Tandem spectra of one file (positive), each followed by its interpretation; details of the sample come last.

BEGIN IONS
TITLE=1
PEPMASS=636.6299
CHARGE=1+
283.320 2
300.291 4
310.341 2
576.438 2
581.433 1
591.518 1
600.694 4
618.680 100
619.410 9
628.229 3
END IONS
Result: Tentative composition C41H82NO3+. Some main peaks are unassigned, so the spectrum may be mixed. Retention time: 1493 s.

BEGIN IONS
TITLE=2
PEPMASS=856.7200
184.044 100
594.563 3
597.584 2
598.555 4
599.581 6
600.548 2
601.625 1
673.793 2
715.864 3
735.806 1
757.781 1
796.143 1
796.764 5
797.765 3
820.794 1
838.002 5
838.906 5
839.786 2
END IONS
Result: Tentative composition C50H99NO7P+. This scan alone may not settle the call. Estimated probability 0.74. Retention time: 1497 s.

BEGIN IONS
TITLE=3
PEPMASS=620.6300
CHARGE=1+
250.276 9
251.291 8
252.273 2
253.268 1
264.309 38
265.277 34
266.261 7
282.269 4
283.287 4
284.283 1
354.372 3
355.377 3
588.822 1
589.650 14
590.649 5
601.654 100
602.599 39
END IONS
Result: Reads as inorganic or metal-containing ion. This scan alone may not settle the call. Estimated probability 0.78. Retention time: 1498 s.

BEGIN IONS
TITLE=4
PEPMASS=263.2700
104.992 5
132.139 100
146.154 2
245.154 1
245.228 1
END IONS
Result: Tentative composition C14H35N2O2+. Estimated probability 0.74. Retention time: 1501 s.
Peak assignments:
  132.139 = C7H18NO+

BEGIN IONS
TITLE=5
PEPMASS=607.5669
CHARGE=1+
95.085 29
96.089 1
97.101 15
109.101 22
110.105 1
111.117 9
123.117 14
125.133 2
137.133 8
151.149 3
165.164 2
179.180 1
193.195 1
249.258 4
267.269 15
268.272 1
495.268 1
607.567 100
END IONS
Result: Composition C39H75O4+; not identified further. Estimated probability 1.00. Retention time: 1502 s.
Peak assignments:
  607.567 = precursor
  267.269 = C18H35O+
  249.258 = C18H33+
  193.195 = C14H25+
  165.164 = C12H21+
  151.149 = C11H19+
  137.133 = C10H17+
  125.133 = C9H17+
  123.117 = C9H15+
  111.117 = C8H15+
  109.101 = C8H13+
  97.101 = C7H13+
  95.085 = C7H11+

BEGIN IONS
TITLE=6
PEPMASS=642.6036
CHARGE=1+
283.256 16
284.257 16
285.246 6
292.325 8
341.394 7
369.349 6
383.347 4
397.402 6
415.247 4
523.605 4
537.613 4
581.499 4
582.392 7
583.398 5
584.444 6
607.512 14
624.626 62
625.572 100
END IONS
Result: Tentative composition C39H80NO5+. Retention time: 1508 s.

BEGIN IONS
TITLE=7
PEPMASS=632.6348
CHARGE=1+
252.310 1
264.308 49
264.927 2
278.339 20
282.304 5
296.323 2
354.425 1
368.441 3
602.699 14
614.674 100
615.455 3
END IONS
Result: Reads as inorganic or metal-containing ion. Estimated probability 0.80. Retention time: 1510 s.

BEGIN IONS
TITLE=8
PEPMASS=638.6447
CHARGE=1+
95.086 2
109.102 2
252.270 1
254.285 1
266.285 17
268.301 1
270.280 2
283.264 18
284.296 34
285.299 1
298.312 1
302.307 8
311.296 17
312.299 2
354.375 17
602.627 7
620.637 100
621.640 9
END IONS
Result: Likely the lipid Cer 41:0;O2 (C41H83NO3, [M+H]+). Estimated probability 0.81. Retention time: 1511 s.
Peak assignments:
  620.637 = C41H82NO2+ (H2O lost)
  602.627 = C41H80NO+ (2 H2O lost)
  354.375 = C23H48NO+
  311.296 = C20H39O2+
  302.307 = C18H40NO2+
  284.296 = C18H38NO+
  283.264 = C18H35O2+
  266.285 = C18H36N+

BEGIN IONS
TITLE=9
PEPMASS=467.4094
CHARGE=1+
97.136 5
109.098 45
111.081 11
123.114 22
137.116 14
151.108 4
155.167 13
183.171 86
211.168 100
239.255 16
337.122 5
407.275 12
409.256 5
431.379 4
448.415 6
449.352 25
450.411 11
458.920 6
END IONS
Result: Tentative composition C29H55O4+. May be an in-source fragment. Retention time: 1512 s.

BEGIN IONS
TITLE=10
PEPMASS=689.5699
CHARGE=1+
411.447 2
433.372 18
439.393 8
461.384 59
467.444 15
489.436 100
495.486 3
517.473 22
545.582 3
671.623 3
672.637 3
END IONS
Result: Composition C41H78NaO6+; not identified further. This scan alone may not settle the call. Retention time: 1513 s.

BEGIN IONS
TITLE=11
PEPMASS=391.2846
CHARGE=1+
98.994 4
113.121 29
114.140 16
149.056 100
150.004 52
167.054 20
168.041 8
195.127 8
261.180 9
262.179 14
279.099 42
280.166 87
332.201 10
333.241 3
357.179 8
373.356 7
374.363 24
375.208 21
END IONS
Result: Tentative composition C24H39O4+. Some main peaks are unassigned, so the spectrum may be mixed. Retention time: 1516 s.

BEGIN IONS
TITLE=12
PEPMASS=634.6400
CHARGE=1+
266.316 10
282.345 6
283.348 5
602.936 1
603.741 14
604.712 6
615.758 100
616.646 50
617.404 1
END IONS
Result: Tentative composition C42H82NO2+. What was isolated is the M+2 isotope of that ion. Retention time: 1518 s.

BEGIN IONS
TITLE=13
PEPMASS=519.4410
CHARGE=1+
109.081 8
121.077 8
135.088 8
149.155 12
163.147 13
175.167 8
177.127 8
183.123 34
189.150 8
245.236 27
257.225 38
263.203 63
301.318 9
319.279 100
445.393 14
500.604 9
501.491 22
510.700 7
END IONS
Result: Composition C33H59O4+; not identified further. This scan alone may not settle the call. Retention time: 1523 s.

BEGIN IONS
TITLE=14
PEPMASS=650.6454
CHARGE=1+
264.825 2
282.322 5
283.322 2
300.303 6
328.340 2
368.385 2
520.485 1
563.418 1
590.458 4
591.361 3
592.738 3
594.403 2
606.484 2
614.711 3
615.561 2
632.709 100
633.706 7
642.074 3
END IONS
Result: Tentative composition C42H84NO3+. Some main peaks are unassigned, so the spectrum may be mixed. Retention time: 1525 s.

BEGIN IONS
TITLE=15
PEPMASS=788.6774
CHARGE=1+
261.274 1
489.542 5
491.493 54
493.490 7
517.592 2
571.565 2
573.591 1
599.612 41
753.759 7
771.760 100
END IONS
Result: Tentative composition C49H90NO6+. This scan alone may not settle the call. Some main peaks are unassigned, so the spectrum may be mixed. Retention time: 1532 s.

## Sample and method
Mass spectrometer: LTQ Velos ETD
Preparation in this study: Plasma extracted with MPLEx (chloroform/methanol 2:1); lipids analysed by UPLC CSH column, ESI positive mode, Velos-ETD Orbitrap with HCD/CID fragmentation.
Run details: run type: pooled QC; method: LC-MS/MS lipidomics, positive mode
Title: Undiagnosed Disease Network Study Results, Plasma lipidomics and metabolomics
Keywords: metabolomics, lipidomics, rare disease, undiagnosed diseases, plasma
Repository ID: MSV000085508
